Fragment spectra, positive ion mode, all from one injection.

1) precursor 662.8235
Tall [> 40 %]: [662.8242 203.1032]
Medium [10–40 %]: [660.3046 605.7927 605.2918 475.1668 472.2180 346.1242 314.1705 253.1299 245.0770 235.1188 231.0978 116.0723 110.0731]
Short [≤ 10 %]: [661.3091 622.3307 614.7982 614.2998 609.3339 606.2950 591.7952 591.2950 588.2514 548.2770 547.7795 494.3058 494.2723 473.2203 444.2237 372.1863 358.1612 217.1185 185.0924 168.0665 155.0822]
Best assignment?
Fragments with one fitting formula: 168.0665 C8H10NO3+. RT = 3.9 min

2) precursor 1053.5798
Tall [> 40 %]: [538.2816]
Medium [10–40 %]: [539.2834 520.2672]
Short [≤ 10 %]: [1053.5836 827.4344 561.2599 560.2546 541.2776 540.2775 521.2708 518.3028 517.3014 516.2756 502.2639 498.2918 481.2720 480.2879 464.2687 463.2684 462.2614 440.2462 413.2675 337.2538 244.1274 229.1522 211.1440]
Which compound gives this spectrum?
The ion is C52H90N2NaO14S2+. Much of the strong signal is not assigned to this ion. RT = 7.3 min

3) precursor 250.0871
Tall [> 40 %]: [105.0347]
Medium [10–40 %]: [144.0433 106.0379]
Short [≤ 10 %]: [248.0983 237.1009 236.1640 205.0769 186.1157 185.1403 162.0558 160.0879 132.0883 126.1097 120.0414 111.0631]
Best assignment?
The ion is C16H12NO2+. This scan alone may not settle the call. Confidence 0.92. RT = 7.3 min.
Peak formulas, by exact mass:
105.0347 C7H5O+
162.0558 C9H8NO2+ loss of C7H4

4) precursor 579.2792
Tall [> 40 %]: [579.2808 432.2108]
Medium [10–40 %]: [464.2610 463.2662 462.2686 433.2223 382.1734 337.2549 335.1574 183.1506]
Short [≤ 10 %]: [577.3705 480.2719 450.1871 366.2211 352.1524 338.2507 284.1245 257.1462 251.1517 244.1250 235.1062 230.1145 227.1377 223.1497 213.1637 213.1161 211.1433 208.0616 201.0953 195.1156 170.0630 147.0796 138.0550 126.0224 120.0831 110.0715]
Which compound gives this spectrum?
Ion C29H40N4NaO7+, likely [M+Na]+ of C29H40N4O7; structure open. Another ion of the same compound would help confirm this. Confidence 0.77. RT = 7.5 min.
Peak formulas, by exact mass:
110.0715 C5H8N3+
138.0550 C7H8NO2+
183.1506 C10H19N2O+
201.0953 C5H14N4NaO3+
208.0616 C10H10NO4+
211.1433 C9H20N2NaO2+
213.1637 C16H21+
223.1497 C17H19+
227.1377 C9H20N2NaO3+
235.1062 C10H16N2NaO3+
284.1245 C12H18N3O5+
337.2549 C24H33O+
338.2507 C23H32NO+
382.1734 C19H25N3NaO4+
432.2108 C20H31N3NaO6+
433.2223 C23H30N4NaO3+
450.1871 C24H29NNaO6+
579.2808 precursor

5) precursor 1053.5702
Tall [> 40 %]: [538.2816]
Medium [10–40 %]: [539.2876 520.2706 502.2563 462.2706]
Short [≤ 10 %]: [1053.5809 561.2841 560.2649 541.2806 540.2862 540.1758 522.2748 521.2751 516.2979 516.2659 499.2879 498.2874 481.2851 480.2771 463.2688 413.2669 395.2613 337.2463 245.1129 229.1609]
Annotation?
The ion is C52H90N2NaO14S2+. Much of the strong signal is not assigned to this ion. RT = 7.8 min

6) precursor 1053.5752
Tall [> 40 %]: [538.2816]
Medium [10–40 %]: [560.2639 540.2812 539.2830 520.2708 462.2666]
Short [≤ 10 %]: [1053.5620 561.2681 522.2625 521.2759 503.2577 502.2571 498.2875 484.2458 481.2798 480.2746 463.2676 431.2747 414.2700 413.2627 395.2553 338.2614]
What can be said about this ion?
The ion is C52H90N2NaO14S2+. Much of the strong signal is not assigned to this ion. RT = 8.4 min

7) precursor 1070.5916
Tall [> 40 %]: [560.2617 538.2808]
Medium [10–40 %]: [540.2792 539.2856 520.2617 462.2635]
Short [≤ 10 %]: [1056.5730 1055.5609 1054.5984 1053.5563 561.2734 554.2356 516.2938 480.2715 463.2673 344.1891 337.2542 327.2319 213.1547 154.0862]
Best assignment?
Ion formula probably C52H93N3NaO14S2+. Another ion of the same compound would help confirm this. Much of the strong signal is not assigned to this ion. RT = 8.6 min

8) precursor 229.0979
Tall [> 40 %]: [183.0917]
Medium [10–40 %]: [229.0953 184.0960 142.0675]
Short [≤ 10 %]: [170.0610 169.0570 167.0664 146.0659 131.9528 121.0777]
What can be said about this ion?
Ion formula probably C13H13N2O2+. This scan alone may not settle the call. Confidence 0.75. RT = 8.6 min.
Possible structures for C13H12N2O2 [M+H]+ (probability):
CC1=NC(C(=O)O)Cc2c1[nH]c1ccccc21: 0.51
something else: 0.49
Peak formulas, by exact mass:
170.0610 C11H8NO+ loss of C2H5NO
183.0917 C12H11N2+ loss of CH2O2
229.0953 precursor

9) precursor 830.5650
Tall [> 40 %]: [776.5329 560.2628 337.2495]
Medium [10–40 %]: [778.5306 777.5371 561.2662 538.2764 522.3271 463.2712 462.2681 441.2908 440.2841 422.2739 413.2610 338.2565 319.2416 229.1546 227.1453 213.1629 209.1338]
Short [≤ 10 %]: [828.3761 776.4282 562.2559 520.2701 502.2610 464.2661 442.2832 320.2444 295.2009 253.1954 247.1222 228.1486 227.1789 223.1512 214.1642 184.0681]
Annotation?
Precursor loses 3 H2O to 776.5329. RT = 8.8 min

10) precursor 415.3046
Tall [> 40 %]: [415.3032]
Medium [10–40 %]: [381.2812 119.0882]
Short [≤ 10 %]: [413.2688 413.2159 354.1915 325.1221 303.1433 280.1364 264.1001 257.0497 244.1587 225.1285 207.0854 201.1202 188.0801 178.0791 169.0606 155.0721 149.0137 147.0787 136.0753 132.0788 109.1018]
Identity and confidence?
Fragments with one fitting formula: 169.0606 C7H9N2O3+, 109.1018 C8H13+. RT = 8.9 min

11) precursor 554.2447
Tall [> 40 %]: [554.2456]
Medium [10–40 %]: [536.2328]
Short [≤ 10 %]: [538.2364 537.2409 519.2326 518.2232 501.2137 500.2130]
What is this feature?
Ranked ion formulas (unconfirmed): C23H40NO14+ (82% of fragment height); C21H41NNaO14+ (90% of fragment height). If right, neutral C23H39NO14, [M+H]+. If C23H40NO14+: fragment formulas: 536.2328 C23H38NO13+, 518.2232 C23H36NO12+, 500.2130 C23H34NO11+. Precursor loses 2 H2O to 518.2232, 3 H2O to 500.2130. RT = 13.1 min

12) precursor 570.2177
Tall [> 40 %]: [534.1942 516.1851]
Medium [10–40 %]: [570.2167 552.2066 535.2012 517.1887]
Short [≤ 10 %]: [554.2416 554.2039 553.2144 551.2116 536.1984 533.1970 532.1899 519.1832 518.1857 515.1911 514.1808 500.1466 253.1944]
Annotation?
Precursor loses H2O to 552.2066. RT = 13.2 min

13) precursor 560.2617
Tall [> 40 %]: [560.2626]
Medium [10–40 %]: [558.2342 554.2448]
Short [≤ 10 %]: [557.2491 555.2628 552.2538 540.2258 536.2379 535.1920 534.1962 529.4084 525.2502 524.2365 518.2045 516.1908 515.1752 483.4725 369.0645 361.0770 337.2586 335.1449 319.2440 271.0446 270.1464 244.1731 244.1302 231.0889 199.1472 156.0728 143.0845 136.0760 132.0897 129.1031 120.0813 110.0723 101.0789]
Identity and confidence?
Fragments with one fitting formula: 129.1031 C6H13N2O+, 120.0813 C8H10N+. Possible markers: 120.0813 (phenylalanine immonium). RT = 13.4 min

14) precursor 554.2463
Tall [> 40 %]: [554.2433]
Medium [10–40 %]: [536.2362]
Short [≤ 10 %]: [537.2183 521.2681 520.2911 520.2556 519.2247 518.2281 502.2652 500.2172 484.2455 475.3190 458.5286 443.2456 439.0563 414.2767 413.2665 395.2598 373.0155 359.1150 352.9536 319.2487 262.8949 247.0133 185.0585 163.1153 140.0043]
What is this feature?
Precursor loses H2O to 536.2362, 2 H2O to 518.2281, 3 H2O to 500.2172. RT = 13.7 min

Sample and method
Organism: Cutibacterium acnes
MS platform: maXis
Preparation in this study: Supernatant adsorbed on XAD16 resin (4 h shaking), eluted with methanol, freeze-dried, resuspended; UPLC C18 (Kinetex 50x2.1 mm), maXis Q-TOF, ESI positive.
Run details: material: culture supernatant XAD16 extract; strain: KPA171202; medium: BHI liquid medium; setting: anaerobic culture; method: C18 reversed phase, ESI positive, maXis Q-TOF; treatment: monoculture
Study: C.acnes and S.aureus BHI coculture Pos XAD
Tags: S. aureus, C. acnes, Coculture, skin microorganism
